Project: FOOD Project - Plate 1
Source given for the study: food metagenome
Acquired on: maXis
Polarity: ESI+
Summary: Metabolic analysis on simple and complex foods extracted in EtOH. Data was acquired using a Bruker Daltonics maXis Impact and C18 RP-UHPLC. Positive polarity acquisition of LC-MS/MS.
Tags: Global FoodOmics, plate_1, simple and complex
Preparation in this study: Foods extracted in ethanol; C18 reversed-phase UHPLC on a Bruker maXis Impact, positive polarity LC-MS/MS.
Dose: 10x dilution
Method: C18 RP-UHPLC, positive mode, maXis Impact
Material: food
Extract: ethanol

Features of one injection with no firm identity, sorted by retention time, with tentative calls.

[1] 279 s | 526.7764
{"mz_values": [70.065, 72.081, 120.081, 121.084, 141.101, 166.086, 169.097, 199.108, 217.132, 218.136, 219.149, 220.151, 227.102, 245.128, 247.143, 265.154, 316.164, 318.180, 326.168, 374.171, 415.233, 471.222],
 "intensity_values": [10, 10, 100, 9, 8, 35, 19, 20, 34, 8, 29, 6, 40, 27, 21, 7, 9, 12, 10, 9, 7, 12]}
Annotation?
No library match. No confident formula. Small ions: 72.081 C4H10N+, 70.065 C4H8N+.

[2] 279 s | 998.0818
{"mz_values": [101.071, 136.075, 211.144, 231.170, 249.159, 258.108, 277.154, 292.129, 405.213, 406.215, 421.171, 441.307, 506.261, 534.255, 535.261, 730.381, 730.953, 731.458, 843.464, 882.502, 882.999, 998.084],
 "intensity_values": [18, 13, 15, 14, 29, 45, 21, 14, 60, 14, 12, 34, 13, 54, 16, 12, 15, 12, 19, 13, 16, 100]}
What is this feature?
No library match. No confident formula. Small ions: 101.071 C4H9N2O+.

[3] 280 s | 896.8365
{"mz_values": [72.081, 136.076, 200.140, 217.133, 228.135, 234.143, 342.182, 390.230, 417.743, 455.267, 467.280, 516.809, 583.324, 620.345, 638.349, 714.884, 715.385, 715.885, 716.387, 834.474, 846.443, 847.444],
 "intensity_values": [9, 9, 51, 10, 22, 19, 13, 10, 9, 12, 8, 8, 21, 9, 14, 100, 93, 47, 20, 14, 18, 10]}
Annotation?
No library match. No confident formula. Small ions: 136.076 C8H10NO+, 72.081 C4H10N+.
